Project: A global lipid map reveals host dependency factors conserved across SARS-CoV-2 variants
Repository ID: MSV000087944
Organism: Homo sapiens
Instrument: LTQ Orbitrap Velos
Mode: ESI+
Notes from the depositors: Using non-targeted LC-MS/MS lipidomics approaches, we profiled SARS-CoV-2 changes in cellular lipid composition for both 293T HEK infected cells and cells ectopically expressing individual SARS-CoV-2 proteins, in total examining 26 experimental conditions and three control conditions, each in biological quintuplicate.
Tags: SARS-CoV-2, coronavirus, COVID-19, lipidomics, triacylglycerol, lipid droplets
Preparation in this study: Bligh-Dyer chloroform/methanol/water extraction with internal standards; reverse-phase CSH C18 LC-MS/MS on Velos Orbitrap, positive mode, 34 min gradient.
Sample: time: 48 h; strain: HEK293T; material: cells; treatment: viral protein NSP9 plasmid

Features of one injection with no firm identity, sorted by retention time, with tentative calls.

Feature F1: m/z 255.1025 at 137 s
strong (>30%): 147.1137 [C6H15N2O2+] 255.1025 [C8H19N2O5S+ (precursor)]
medium (5-30%): 157.1344 [C8H17N2O+ (H2O4S lost)]
weak (<5%): 156.1266 207.0812 [C7H15N2O3S+ (CH4O2 lost)] 220.0887 227.0882 237.0918 [C8H17N2O4S+ (H2O lost)]
Result: Likely formula C8H18N2O5S ([M+H]+, ion C8H19N2O5S+).
Chance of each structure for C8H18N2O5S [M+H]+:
- O=S(=O)(O)CC[N+]1([O-])CCN(CCO)CC1 (in silico) (0.21)
- other (0.79)

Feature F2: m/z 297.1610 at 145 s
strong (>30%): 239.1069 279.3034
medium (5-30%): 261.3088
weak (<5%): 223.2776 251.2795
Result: Tentative composition C18H21N2O2+.

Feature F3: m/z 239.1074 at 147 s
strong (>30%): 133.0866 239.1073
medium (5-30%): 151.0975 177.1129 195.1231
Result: Tentative composition C16H15O2+. May be an in-source fragment.

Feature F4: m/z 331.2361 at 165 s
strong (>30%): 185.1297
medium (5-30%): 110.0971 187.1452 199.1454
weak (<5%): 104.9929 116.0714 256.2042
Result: Small ions: 110.0971 C7H12N+. Formula candidates: C15H31N4O4+ 0.23. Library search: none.

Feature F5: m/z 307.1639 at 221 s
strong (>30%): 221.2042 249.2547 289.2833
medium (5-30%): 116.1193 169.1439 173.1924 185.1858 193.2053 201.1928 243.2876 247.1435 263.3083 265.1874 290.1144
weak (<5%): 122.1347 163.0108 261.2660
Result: Neutral losses: C2H4O2 to 247.1435. Small ions: 116.1193 C5H14N3+. Formula: undetermined. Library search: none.

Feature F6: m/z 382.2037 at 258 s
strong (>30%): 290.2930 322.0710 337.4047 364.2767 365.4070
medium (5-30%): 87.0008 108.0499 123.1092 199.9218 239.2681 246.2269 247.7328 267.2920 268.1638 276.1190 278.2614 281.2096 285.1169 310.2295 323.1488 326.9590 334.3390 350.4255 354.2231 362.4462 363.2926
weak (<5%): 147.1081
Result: Tentative composition C23H28NO4+. This ion alone may not settle the call. Much of the strong signal is not assigned to this ion.

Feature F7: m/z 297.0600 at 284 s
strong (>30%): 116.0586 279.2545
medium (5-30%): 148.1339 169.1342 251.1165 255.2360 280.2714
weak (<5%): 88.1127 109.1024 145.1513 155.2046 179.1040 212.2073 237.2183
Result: Formula: undetermined. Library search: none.

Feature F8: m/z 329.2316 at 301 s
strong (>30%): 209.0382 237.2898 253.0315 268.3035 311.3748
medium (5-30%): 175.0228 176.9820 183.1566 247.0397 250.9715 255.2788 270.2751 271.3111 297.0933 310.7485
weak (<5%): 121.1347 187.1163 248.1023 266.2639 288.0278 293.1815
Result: Ion formula C16H34NaO5+; adduct and structure open. This ion alone may not settle the call. Much of the strong signal is not assigned to this ion.

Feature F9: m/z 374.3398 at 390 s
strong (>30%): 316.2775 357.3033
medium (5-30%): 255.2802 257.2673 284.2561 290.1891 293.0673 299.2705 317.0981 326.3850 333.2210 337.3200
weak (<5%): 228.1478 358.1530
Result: Tentative composition C20H44N3O3+. This ion alone may not settle the call. Much of the strong signal is not assigned to this ion.

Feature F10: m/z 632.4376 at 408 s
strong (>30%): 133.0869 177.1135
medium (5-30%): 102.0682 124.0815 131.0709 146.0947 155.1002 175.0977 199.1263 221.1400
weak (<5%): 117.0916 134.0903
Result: Small ions: 133.0869 C6H13O3+, 131.0709 C6H11O3+. Possible markers: 133.0869 (polyethylene glycol unit). Formula: undetermined. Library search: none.

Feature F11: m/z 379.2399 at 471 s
strong (>30%): 232.0770 250.0878 [C16H12NO2+]
Result: [M+NH4]+ of C24H27NO2; best candidate, uncertain: Octocrylene, CCCCC(CC)COC(=O)C(C#N)=C(c1ccccc1)c1ccccc1. Likely class: Benzene and substituted derivatives.
Chance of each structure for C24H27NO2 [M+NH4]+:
- Octocrylene, CCCCC(CC)COC(=O)C(C#N)=C(c1ccccc1)c1ccccc1 (0.60)
- octyl 2-cyano-3,3-diphenylprop-2-enoate, CCCCCCCCOC(=O)C(C#N)=C(c1ccccc1)c1ccccc1 (0.19)
- octan-2-yl 2-cyano-3,3-diphenylprop-2-enoate, CCCCCCC(C)OC(=O)C(C#N)=C(c1ccccc1)c1ccccc1 (0.03)
- other (0.18)

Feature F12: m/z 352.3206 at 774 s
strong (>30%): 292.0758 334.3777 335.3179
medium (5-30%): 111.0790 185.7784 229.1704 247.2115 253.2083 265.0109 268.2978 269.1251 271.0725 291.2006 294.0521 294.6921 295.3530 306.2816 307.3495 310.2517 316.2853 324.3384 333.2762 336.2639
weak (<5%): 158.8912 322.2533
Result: Tentative composition C20H43NNaO2+. This ion alone may not settle the call. Much of the strong signal is not assigned to this ion.

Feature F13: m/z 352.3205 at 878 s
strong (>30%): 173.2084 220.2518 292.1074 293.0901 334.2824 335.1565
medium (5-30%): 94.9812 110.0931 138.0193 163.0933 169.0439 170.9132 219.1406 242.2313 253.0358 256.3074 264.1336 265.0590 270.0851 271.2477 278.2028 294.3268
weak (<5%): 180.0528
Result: Ion formula C20H43NNaO2+; adduct and structure open. This ion alone may not settle the call. Much of the strong signal is not assigned to this ion.

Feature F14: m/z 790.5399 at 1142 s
strong (>30%): 649.5225 [C43H69O4+]
medium (5-30%): 91.0547 [C7H7+] 93.0704 [C7H9+] 95.0860 [C7H11+] 97.1017 [C7H13+] 105.0704 [C8H9+] 107.0861 [C8H11+] 109.1018 [C8H13+] 117.0705 [C9H9+] 119.0861 [C9H11+] 121.1018 [C9H13+] 131.0862 [C10H11+] 133.1019 [C10H13+] 135.1176 [C10H15+] 145.1020 [C11H13+] 184.0742 [C5H15NO4P+] 265.2538 [C18H33O+] 339.2910 [C21H39O3+] 354.2805 [C24H36NO+] 605.5533 [C39H73O4+]
weak (<5%): 159.1176 [C12H15+] 201.1649 [C15H21+] 247.2434 [C18H31+] 308.2964 [C20H38NO+] 385.2759 [C25H37O3+]
Result: Tentative composition C45H77NO8P+. A better scan would help confirm this.

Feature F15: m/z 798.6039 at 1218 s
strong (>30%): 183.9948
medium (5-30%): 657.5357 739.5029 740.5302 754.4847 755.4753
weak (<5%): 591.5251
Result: Tentative composition C45H85NO8P+.

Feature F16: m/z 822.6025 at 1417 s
strong (>30%): 120.9668 164.0093 [C2H8NNaO4P+] 659.6011 [C43H79O4+] 681.5830 [C43H78NaO4+]
medium (5-30%): 145.9986 [C2H6NNaO3P+] 441.2398 [C21H39NaO6P+] 779.5602 [C43H81NaO8P+ (C2H5N lost)] 822.6095 [C45H86NNaO8P+ (precursor)]
weak (<5%): 321.3169 [C22H41O+]
Result: Likely formula C45H86NO8P ([M+Na]+, ion C45H86NNaO8P+). Likely class: Glycerophospholipids.
